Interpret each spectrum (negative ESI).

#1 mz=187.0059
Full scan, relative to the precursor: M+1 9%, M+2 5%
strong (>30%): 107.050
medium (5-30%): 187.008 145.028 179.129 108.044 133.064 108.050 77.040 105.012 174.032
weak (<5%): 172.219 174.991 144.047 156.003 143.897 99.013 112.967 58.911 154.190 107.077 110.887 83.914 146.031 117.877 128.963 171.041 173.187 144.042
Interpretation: [M-H]- of C7H8O4S, probably p-Cresol sulfate, Cc1ccc(OS(=O)(=O)O)cc1. Likely class: Organic sulfuric acids and derivatives. A better scan would help confirm this. (p = 0.78). Eluted at 3.3 min. Collision energy 15.
Structure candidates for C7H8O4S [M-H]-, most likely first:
- p-Cresol sulfate, Cc1ccc(OS(=O)(=O)O)cc1 0.78
- something else 0.22

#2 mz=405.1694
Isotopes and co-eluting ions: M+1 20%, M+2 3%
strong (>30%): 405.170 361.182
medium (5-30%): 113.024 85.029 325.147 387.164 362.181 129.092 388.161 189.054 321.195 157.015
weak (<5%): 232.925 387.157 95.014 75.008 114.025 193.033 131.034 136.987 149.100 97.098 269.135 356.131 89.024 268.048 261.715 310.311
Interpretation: Candidate ion formulas, none certain: C17H29N2O7S- 0.44. Neutral losses: CO2 to 361.182. Eluted at 4.8 min. Collision energy 15.

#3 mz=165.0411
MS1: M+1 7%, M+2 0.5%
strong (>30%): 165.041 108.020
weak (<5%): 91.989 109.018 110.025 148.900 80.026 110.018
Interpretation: [M-H]- of C6H6N4O2; best candidate, uncertain: 1-Methylxanthine, Cn1c(=O)[nH]c2nc[nH]c2c1=O. (p = 0.54). Eluted at 1.3 min. Collision energy 15.
Structure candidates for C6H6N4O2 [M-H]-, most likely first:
- 1-Methylxanthine, Cn1c(=O)[nH]c2nc[nH]c2c1=O 0.54
- 3-imino-5-methylpyrrolo[3,4-c]pyrazole-4,6-diol, Cn1c(O)c2c(c1O)C(=N)N=N2 0.27
- something else 0.19

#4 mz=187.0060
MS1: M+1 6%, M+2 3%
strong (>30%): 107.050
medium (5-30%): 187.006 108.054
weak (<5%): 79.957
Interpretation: [M-H]- of C7H8O4S, probably p-Cresol sulfate, Cc1ccc(OS(=O)(=O)O)cc1. Likely class: Organic sulfuric acids and derivatives. (p = 0.72). Eluted at 3.0 min. Collision energy 15.
Structure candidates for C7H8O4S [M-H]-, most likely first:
- p-Cresol sulfate, Cc1ccc(OS(=O)(=O)O)cc1 0.72
- o-cresol sulfate, Cc1ccccc1OS(=O)(=O)O 0.05
- something else 0.23

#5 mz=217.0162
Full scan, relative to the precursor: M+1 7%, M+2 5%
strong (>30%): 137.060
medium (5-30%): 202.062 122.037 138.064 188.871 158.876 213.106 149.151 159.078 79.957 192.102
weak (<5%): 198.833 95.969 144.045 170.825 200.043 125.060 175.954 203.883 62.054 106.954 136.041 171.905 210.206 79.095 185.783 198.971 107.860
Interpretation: C8H9O5S-; most likely C8H10O5S as [M-H]-. No structure assigned. Likely class: Organic sulfuric acids and derivatives. A better scan would help confirm this. (p = 0.92). Eluted at 4.2 min. Collision energy 15.
Structure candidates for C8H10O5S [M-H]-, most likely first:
- (5-ethyl-2-hydroxyphenyl)oxidanesulfonic acid, CCc1ccc(O)c(OS(=O)(=O)O)c1 0.14
- 2-methoxy-4-methylphenol sulfate, COc1cc(C)ccc1OS(=O)(=O)O 0.07
- something else 0.79

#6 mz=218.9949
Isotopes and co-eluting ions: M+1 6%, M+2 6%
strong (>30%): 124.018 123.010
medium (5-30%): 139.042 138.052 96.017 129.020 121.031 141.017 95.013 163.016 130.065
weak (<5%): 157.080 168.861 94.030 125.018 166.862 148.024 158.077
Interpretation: C7H7O6S-; most likely C7H8O6S as [M-H]-. No structure assigned. Likely class: Organic sulfuric acids and derivatives. A better scan would help confirm this. (p = 0.92). Eluted at 1.5 min. Collision energy 15.

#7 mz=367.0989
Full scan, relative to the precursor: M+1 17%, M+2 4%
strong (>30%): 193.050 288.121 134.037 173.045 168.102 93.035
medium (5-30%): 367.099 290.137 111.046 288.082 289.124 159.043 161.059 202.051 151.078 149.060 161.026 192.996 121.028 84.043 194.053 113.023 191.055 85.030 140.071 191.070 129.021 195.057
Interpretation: Ion formula probably C17H19O9-. (p = 0.78). Eluted at 2.6 min. Collision energy 15.

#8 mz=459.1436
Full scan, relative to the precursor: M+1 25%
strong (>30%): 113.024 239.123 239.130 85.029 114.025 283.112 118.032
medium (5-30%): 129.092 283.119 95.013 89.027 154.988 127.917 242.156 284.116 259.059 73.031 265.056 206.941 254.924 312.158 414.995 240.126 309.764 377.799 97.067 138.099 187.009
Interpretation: Neutral losses: C6H8O6 to 283.112. Eluted at 4.1 min. Collision energy 15.

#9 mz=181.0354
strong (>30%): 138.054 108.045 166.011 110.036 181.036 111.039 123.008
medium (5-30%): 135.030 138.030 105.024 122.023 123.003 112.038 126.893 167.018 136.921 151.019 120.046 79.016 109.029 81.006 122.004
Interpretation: Ion formula C6H5N4O3-; adduct and structure open. A better scan would help confirm this. Eluted at 1.5 min. Collision energy 15.

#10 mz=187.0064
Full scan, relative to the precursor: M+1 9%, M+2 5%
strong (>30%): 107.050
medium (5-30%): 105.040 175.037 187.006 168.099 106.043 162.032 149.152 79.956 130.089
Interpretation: [M-H]- of C7H8O4S; best candidate, uncertain: p-Cresol sulfate, Cc1ccc(OS(=O)(=O)O)cc1. (p = 0.53). Eluted at 3.5 min. Collision energy 15.
Structure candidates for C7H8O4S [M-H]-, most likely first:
- p-Cresol sulfate, Cc1ccc(OS(=O)(=O)O)cc1 0.53
- o-cresol sulfate, Cc1ccccc1OS(=O)(=O)O 0.09
- (3-methylphenyl) hydrogen sulfate, Cc1cccc(OS(=O)(=O)O)c1 0.04
- something else 0.34

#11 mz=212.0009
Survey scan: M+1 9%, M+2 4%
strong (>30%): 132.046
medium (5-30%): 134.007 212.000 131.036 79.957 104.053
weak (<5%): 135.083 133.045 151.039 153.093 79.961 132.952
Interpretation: C8H6NO4S-; most likely C8H7NO4S as [M-H]-. No structure assigned. A better scan would help confirm this. (p = 0.75). Eluted at 2.6 min. Collision energy 15.

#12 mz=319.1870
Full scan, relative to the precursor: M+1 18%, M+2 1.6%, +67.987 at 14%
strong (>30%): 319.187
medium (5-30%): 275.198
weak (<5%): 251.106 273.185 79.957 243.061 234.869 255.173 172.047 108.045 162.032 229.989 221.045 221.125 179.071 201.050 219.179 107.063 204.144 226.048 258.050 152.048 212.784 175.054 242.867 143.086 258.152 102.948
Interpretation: Neutral losses: CO2 to 275.198, CH2O2 + H2O to 255.173. Eluted at 4.6 min. Collision energy 15.

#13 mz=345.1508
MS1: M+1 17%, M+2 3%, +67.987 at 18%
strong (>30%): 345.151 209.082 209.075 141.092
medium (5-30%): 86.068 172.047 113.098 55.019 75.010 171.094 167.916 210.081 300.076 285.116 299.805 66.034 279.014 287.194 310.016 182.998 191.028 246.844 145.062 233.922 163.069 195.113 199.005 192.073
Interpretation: Not annotated. Eluted at 4.4 min. Collision energy 15.

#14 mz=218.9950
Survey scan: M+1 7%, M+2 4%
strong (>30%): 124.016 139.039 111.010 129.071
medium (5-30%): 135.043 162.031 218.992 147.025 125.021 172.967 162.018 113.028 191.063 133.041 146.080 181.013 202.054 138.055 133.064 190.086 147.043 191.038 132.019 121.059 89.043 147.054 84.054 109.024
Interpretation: Ion formula probably C7H7O6S-. A better scan would help confirm this. Much of the strong signal is not assigned to this ion. Eluted at 2.0 min. Collision energy 15.

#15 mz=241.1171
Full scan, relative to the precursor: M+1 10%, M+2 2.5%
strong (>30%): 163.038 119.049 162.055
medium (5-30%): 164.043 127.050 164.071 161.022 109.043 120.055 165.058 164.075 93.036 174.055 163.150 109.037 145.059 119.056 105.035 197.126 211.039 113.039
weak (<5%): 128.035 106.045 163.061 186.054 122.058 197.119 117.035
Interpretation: Ion formula C11H17N2O4-; adduct and structure open. A better scan would help confirm this. Much of the strong signal is not assigned to this ion. Eluted at 2.4 min. Collision energy 15.

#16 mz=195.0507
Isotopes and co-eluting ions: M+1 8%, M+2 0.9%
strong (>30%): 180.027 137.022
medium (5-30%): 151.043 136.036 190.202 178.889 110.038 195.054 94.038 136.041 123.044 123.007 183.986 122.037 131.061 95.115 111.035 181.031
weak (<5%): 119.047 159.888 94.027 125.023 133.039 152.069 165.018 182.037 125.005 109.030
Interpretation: Ion formula C7H7N4O3-; adduct and structure open. A better scan would help confirm this. Much of the strong signal is not assigned to this ion. Eluted at 2.0 min. Collision energy 15.

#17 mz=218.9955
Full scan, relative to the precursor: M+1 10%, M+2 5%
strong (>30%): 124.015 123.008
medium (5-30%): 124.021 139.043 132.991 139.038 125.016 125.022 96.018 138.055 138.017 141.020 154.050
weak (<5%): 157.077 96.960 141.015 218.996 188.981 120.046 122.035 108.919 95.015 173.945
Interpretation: Ion formula probably C7H7O6S-. A better scan would help confirm this. (p = 0.74). Eluted at 1.4 min. Collision energy 15.
Structure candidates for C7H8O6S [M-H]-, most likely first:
- 2-methylpyrogallol sulfate, COc1c(O)cccc1OS(=O)(=O)O 0.17
- Methylpyrogallol sulfate 2, COc1cccc(OS(=O)(=O)O)c1O 0.08
- Methylpyrogallol sulfate 1, COc1cccc(O)c1OS(=O)(=O)O 0.03
- something else 0.72

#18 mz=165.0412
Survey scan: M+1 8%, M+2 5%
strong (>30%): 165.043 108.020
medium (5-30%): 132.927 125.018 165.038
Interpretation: C6H5N4O2-; most likely C6H6N4O2 as [M-H]-. No structure assigned. (p = 0.76). Eluted at 1.4 min. Collision energy 15.
Structure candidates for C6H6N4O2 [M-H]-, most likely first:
- 1-Methylxanthine, Cn1c(=O)[nH]c2nc[nH]c2c1=O 0.41
- something else 0.59

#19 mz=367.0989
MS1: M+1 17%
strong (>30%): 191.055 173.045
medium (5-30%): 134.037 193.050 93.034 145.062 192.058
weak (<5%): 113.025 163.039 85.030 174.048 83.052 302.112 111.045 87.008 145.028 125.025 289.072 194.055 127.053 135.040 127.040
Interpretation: [M-H]- of C17H20O9, probably 3-O-Feruloylquinic acid, COc1cc(C=CC(=O)OC2CC(O)(C(=O)O)CC(O)C2O)ccc1O. Likely class: Organooxygen compounds. (p = 0.77). Eluted at 2.5 min. Collision energy 15.
Structure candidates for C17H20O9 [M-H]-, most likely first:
- 3-O-Feruloylquinic acid, COc1cc(C=CC(=O)OC2CC(O)(C(=O)O)CC(O)C2O)ccc1O 0.77
- 4-Feruloylquinic acid, COc1cc(C=CC(=O)OC2C(O)CC(O)(C(=O)O)CC2O)ccc1O 0.09
- something else 0.14

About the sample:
Mass spectrometer: Waters SYNAPT G2-S
